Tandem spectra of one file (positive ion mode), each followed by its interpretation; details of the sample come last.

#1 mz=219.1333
86.094 : 492,
107.048 : 141 C7H7O+ (loss of C2H12N2O3),
132.040 : 159,
132.102 : 999 C6H14NO2+ (loss of C3H5NO2),
133.106 : 117,
136.082 : 198,
157.107 : 93,
158.059 : 258,
173.117 : 207,
175.084 : 354,
193.099 : 183,
201.123 : 204 C9H17N2O3+ (loss of H2O),
206.038 : 111,
219.131 : 666 C9H19N2O4+ precursor
Assignment: Likely formula C9H18N2O4 ([M+H]+, ion C9H19N2O4+). Class: Carboxylic acids and derivatives. Estimated probability 0.85. It comes off at 0.6 min.
Ranked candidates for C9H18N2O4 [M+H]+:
19% Serylleucine, CC(C)CC(NC(=O)C(N)CO)C(=O)O
81% other

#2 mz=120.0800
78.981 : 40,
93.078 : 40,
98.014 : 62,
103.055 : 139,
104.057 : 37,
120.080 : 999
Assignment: Ion formula probably C8H10N+. May be an in-source fragment. It comes off at 0.6 min.

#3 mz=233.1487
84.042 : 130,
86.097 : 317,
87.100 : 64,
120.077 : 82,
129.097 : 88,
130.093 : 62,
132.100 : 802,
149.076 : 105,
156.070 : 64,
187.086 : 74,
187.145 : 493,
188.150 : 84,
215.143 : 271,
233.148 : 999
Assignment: Composition C10H21N2O4+; not identified further. A better scan would help confirm this. It comes off at 0.6 min.

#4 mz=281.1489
84.043 : 46,
91.055 : 127 C7H7+ (loss of C7H14N2O4),
107.049 : 62 C7H7O+ (loss of C7H14N2O3),
119.050 : 135,
120.077 : 70,
120.094 : 41,
136.075 : 999 C8H10NO+ (loss of C6H11NO3),
137.075 : 81,
141.096 : 51,
143.082 : 41 C6H11N2O2+ (loss of C8H10O2),
165.052 : 87,
182.082 : 183 C9H12NO3+ (loss of C5H9NO),
233.087 : 42
Assignment: Likely formula C14H20N2O4 ([M+H]+, ion C14H21N2O4+). Estimated probability 0.93. It comes off at 0.6 min.
Ranked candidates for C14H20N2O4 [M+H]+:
13% Val-Tyr, CC(C)C(N)C(=O)NC(Cc1ccc(O)cc1)C(=O)O
9% 2-(5-aminopentanoylamino)-3-(4-hydroxyphenyl)propanoic acid, NCCCCC(=O)NC(Cc1ccc(O)cc1)C(=O)O
6% Tyrosyl-Valine, CC(C)C(NC(=O)C(N)Cc1ccc(O)cc1)C(=O)O
72% other

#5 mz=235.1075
84.044 : 66 C4H6NO+ (loss of C8H9NO2),
86.097 : 64,
107.047 : 999 C7H7O+ (loss of C5H8N2O2),
108.055 : 78,
120.074 : 128,
129.064 : 302 C5H9N2O2+ (loss of C7H6O),
129.094 : 78,
130.069 : 85,
136.074 : 990 C8H10NO+ (loss of C4H5NO2),
137.078 : 118,
146.061 : 73,
193.087 : 64,
207.110 : 331 C11H15N2O2+ (loss of CO),
235.106 : 564 C12H15N2O3+ precursor
Assignment: [M+H]+ of C12H14N2O3; a weak lead is cyclo(L-Tyr-Ala), CC1NC(=O)C(Cc2ccc(O)cc2)NC1=O or something close to it. Estimated probability 0.65. It comes off at 0.7 min.
Ranked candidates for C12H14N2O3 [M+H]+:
65% cyclo(L-Tyr-Ala), CC1NC(=O)C(Cc2ccc(O)cc2)NC1=O
3% CC(O)C1=NC(Cc2ccc(O)cc2)C(=O)N1 (in silico)
32% other

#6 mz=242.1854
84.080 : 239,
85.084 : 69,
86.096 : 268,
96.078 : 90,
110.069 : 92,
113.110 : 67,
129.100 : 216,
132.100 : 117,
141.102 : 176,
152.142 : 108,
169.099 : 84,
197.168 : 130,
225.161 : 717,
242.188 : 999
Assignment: Low-mass fragments fit 86.096 C5H12N+, 84.080 C5H10N+. Commonly read as 86.096 (leucine or isoleucine immonium), 84.080 (lysine or pipecolate immonium), though other structures fit. It comes off at 0.7 min.

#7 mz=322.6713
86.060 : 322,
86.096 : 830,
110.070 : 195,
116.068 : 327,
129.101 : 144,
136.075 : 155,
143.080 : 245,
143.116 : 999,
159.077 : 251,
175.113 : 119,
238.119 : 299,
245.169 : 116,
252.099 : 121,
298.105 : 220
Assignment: Low-mass fragments fit 86.096 C5H12N+, 86.060 C4H8NO+. Commonly read as 86.096 (leucine or isoleucine immonium), though other structures fit. It comes off at 0.7 min.

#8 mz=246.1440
86.096 : 610 C5H12N+ (loss of C5H8N2O4),
87.054 : 163 C3H7N2O+ (loss of C7H13NO3),
104.051 : 284,
115.054 : 254 C9H7+ (loss of CH13N3O4),
120.081 : 115,
130.064 : 125 C9H8N+ (loss of CH12N2O4),
132.102 : 999 C6H14NO2+ (loss of C4H6N2O2),
133.107 : 237,
165.096 : 139,
170.099 : 125,
181.096 : 166 C9H13N2O2+ (loss of CH7NO2),
182.079 : 203 C9H12NO3+ (loss of CH8N2O),
189.121 : 508 C8H17N2O3+ (loss of C2H3NO),
201.125 : 498
Assignment: Likely formula C10H19N3O4 ([M+H]+, ion C10H20N3O4+). Class: Carboxylic acids and derivatives. Estimated probability 0.82. It comes off at 0.7 min.
Ranked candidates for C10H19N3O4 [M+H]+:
8% Gly-Gly-Leu, CC(C)CC(NC(=O)CNC(=O)CN)C(=O)O
4% Gly-Gly-Ile, CCC(C)C(NC(=O)CNC(=O)CN)C(=O)O
4% 2-[[2-[(2-aminoacetyl)amino]acetyl]amino]hexanoic acid, CCCCC(NC(=O)CNC(=O)CN)C(=O)O
84% other

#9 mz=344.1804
84.079 : 499,
110.070 : 881 C5H8N3+,
116.067 : 180,
129.102 : 249 C6H13N2O+,
173.092 : 363 C7H13N2O3+ (loss of C8H13NO3),
183.114 : 233,
199.108 : 301 C9H15N2O3+ (loss of C6H11NO3),
223.123 : 168,
227.104 : 453 C13H13N3O+•,
229.121 : 337 C13H15N3O+•,
244.165 : 253 C11H22N3O3+ (loss of C4H4O3),
320.165 : 181,
326.174 : 187,
344.182 : 999 C15H26N3O6+ precursor
Assignment: [M+H]+ of C15H25N3O6; a weak lead is Pro-Glu-Val, CC(C)C(NC(=O)C(CCC(=O)O)NC(=O)C1CCCN1)C(=O)O or something close to it. A better scan would help confirm this. Estimated probability 0.58. It comes off at 0.7 min.
Ranked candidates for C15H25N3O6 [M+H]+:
58% Pro-Glu-Val, CC(C)C(NC(=O)C(CCC(=O)O)NC(=O)C1CCCN1)C(=O)O
42% other

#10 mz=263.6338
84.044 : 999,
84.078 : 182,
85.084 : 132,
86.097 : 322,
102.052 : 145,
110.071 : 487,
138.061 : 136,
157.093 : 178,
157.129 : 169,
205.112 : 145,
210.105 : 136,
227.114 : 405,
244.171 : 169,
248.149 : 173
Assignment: No annotation. It comes off at 0.7 min.

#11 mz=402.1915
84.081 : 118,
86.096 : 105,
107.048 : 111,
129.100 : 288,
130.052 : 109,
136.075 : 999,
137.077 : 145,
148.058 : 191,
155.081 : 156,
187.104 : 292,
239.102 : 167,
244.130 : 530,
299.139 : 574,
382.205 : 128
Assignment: Low-mass fragments fit 86.096 C5H12N+, 84.081 C5H10N+. It comes off at 0.7 min.

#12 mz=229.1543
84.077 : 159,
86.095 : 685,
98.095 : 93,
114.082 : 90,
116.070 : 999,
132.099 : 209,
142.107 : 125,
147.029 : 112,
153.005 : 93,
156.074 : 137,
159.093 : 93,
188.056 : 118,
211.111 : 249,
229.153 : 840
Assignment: Likely formula C11H20N2O3 ([M+H]+, ion C11H21N2O3+). It comes off at 0.8 min.

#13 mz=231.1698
85.058 : 77,
86.097 : 999 C5H12N+ (loss of C6H11NO3),
87.099 : 77,
116.068 : 195,
117.073 : 169,
119.055 : 99,
132.102 : 186 C6H14NO2+ (loss of C5H9NO),
133.098 : 84,
166.086 : 72,
170.066 : 72,
183.067 : 77,
185.166 : 169,
222.130 : 116,
231.169 : 620
Assignment: Likely formula C11H22N2O3 ([M+H]+, ion C11H23N2O3+). A better scan would help confirm this. Estimated probability 0.92. It comes off at 0.8 min.

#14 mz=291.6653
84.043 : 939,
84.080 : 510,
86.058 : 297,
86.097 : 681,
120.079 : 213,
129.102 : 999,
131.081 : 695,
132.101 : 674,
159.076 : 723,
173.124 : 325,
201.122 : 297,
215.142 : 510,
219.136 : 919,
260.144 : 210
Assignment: Low-mass fragments fit 86.097 C5H12N+, 84.080 C5H10N+. Commonly read as 86.097 (leucine or isoleucine immonium), 84.080 (lysine or pipecolate immonium), though other structures fit. It comes off at 0.8 min.

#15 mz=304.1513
86.097 : 442 C5H12N+,
91.053 : 179 C7H7+,
98.058 : 256,
120.080 : 349,
130.064 : 127 C9H8N+ (loss of C3H14N2O6),
132.101 : 192 C6H14NO2+ (loss of C6H8N2O4),
172.113 : 207,
173.054 : 130 C6H9N2O4+ (loss of C6H13NO2),
189.122 : 181 C8H17N2O3+ (loss of C4H5NO3),
200.104 : 155,
217.133 : 430,
240.133 : 182 C11H18N3O3+ (loss of CH2O2 + H2O),
245.127 : 999,
287.152 : 181
Assignment: Likely formula C12H21N3O6 ([M+H]+, ion C12H22N3O6+). Estimated probability 0.92. It comes off at 0.8 min.

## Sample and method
Species named by the depositors: Homo sapiens
MS platform: maXis
Strain: Anaerostipes sp. 3 2 56FAA
Setting: anaerobic
Method: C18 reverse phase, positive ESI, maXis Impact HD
Extract: SPE, 100% methanol elution
Material: culture supernatant
Medium: brain heart infusion broth
Dataset: HMP cultures full set
MassIVE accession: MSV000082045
